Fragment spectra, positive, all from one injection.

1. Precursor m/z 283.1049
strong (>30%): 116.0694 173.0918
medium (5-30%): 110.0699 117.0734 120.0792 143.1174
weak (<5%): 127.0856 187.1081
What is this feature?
Likely cyclo(tyrosyl-prolyl), O=C1NC(Cc2ccc(O)cc2)C(=O)N2CCCC12 or a close isomer (C14H16N2O3, [M+Na]+). This ion alone may not settle the call. RT 142 s.

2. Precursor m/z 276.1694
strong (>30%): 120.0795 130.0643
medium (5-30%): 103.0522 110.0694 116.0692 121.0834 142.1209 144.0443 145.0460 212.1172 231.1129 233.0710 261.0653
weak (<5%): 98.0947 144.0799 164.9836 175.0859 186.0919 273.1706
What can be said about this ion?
Ranked ion formulas (unconfirmed): C15H22N3O2+ 0.28. Low-mass fragments fit 116.0692 C5H10NO2+. RT 142 s.

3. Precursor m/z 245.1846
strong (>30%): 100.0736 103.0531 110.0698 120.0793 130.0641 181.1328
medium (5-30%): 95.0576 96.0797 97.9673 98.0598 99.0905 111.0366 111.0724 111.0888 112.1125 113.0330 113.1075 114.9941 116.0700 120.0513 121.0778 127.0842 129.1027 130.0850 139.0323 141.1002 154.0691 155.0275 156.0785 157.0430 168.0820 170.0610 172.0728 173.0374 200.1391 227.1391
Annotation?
Low-mass fragments fit 116.0700 C5H10NO2+, 113.1075 C6H13N2+, 112.1125 C7H14N+, 99.0905 C5H11N2+. RT 143 s.

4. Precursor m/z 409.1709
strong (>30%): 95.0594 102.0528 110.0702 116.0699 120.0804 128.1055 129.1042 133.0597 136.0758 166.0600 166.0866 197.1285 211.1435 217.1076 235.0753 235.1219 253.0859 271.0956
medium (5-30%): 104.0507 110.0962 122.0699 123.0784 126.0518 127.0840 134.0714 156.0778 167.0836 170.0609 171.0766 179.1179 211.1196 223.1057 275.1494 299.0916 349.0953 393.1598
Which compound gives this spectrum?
Tentatively Asp-Gln-Phe, NC(=O)CCC(NC(=O)C(N)CC(=O)O)C(=O)NC(Cc1ccccc1)C(=O)O or a related isomer (C18H24N4O7, [M+H]+). A better scan would help confirm this. RT 144 s.
Possible structures for C18H24N4O7 [M+H]+ (probability): Asp-Gln-Phe, NC(=O)CCC(NC(=O)C(N)CC(=O)O)C(=O)NC(Cc1ccccc1)C(=O)O 0.58; something else 0.42

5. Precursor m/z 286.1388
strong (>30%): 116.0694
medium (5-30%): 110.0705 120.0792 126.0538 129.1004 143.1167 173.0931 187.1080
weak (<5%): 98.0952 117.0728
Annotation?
Ranked ion formulas (unconfirmed): C12H20N3O5+ 0.20. Low-mass fragments fit 116.0694 C5H10NO2+. RT 145 s.

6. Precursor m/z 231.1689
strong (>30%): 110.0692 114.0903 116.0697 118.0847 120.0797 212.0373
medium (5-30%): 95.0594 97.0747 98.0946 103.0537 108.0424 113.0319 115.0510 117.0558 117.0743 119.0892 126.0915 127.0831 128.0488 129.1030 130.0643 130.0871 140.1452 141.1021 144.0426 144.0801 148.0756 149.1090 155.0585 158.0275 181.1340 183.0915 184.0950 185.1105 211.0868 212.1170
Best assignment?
Ranked ion formulas (unconfirmed): C11H23N2O3+ 0.15. Low-mass fragments fit 130.0871 C6H12NO2+, 118.0847 C5H12NO2+, 116.0697 C5H10NO2+, 98.0946 C6H12N+. RT 146 s.

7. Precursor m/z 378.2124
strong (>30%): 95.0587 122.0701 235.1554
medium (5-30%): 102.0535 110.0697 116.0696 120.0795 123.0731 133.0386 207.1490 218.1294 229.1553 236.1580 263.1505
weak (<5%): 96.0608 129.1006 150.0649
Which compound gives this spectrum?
Low-mass fragments fit 116.0696 C5H10NO2+, 102.0535 C4H8NO2+. RT 147 s.

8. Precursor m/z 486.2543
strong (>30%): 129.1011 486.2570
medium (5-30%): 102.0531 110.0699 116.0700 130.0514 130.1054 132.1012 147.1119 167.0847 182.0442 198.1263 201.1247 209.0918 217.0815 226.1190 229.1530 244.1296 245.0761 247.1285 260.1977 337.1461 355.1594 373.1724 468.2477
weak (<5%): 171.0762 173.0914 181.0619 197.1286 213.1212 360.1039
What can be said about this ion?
Likely formula C21H37N5O9 ([M+H-H2O]+, ion C21H36N5O8+). A better scan would help confirm this. RT 153 s.

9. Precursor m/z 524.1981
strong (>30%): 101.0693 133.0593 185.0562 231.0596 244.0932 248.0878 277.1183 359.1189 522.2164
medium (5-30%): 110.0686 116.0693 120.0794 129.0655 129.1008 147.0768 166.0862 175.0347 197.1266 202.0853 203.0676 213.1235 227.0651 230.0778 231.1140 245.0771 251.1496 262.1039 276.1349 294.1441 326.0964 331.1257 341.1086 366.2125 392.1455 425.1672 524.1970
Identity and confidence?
Fragment formulas: 231.0596 C8H11N2O6+, 185.0562 C7H9N2O4+, 133.0593 C4H9N2O3+. Likely formula C22H29N5O10 ([M+H]+, ion C22H30N5O10+). RT 154 s.
Possible structures for C22H29N5O10 [M+H]+ (probability): NC(=O)CCC(NC(=O)C(CC(=O)O)NC(=O)C(N)CC(=O)O)C(=O)NC(Cc1ccccc1)C(=O)O (in silico) 0.16; something else 0.84

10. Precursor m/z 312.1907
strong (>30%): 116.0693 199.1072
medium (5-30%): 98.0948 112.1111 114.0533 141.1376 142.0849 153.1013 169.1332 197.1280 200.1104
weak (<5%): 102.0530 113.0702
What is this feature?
Ranked ion formulas (unconfirmed): C15H26N3O4+ 0.26. Low-mass fragments fit 141.1376 C8H17N2+, 116.0693 C5H10NO2+, 112.1111 C7H14N+, 98.0948 C6H12N+. RT 157 s.

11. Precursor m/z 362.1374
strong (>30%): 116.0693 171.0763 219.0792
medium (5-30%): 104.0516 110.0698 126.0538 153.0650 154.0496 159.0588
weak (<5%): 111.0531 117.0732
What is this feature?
Tentatively Asp-Met-Pro, CSCCC(NC(=O)C(N)CC(=O)O)C(=O)N1CCCC1C(=O)O or a related isomer (C14H23N3O6S, [M+H]+). Class: Carboxylic acids and derivatives. RT 157 s.
Possible structures for C14H23N3O6S [M+H]+ (probability): Asp-Met-Pro, CSCCC(NC(=O)C(N)CC(=O)O)C(=O)N1CCCC1C(=O)O 0.41; Met-Asp-Pro, CSCCC(N)C(=O)NC(CC(=O)O)C(=O)N1CCCC1C(=O)O 0.04; something else 0.55

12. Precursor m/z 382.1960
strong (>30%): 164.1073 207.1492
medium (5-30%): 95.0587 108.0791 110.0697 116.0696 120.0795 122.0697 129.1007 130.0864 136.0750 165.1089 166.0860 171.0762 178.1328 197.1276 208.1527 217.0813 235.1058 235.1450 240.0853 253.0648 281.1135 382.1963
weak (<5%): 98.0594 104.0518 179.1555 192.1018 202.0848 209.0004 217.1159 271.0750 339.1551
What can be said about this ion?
Ranked ion formulas (unconfirmed): C18H28N3O6+ 0.34. Low-mass fragments fit 116.0696 C5H10NO2+. RT 160 s.

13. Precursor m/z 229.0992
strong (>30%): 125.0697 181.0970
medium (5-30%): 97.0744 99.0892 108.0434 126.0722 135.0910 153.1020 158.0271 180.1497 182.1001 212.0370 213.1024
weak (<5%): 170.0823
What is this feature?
Tentatively cyclo(methionylpropyl), CSCCC1NC(=O)C2CCCN2C1=O or a related isomer (C10H16N2O2S, [M+H]+). RT 164 s.
Possible structures for C10H16N2O2S [M+H]+ (probability): cyclo(methionylpropyl), CSCCC1NC(=O)C2CCCN2C1=O 0.50; something else 0.50

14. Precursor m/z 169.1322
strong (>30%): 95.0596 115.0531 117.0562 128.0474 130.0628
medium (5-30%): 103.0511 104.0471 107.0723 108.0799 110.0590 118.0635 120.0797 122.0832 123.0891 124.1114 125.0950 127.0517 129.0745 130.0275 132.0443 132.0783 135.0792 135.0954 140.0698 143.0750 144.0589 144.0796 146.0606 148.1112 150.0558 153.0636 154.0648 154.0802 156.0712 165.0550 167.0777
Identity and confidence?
Tentative composition C9H17N2O+. Some main peaks are unassigned, so the spectrum may be mixed. RT 165 s.

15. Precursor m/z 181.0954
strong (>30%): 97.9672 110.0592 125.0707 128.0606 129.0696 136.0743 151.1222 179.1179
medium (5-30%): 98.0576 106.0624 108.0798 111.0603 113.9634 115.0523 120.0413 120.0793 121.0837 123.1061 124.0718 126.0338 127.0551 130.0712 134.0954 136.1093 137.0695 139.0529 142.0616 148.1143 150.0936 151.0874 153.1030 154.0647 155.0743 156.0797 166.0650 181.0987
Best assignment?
Tentative composition C9H13N2O2+. A better scan would help confirm this. Some main peaks are unassigned, so the spectrum may be mixed. RT 168 s.

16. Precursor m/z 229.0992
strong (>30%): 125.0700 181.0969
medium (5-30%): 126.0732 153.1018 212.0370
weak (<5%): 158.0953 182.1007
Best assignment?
Main product ions: 181.0969 C9H13N2O2+, 153.1018 C8H13N2O+, 125.0700 C6H9N2O+. Tentatively cyclo(methionylpropyl), CSCCC1NC(=O)C2CCCN2C1=O or a related isomer (C10H16N2O2S, [M+H]+). RT 195 s.
Possible structures for C10H16N2O2S [M+H]+ (probability): cyclo(methionylpropyl), CSCCC1NC(=O)C2CCCN2C1=O 0.55; something else 0.45

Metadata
Organism: Photorhabdus or Xenorhabdus
Acquired on: impact
Study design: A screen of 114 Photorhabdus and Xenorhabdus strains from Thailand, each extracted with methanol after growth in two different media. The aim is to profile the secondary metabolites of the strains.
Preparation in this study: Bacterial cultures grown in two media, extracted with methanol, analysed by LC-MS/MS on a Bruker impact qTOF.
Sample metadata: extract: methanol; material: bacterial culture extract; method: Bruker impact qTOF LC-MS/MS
Project: PhotoXeno Thai screen
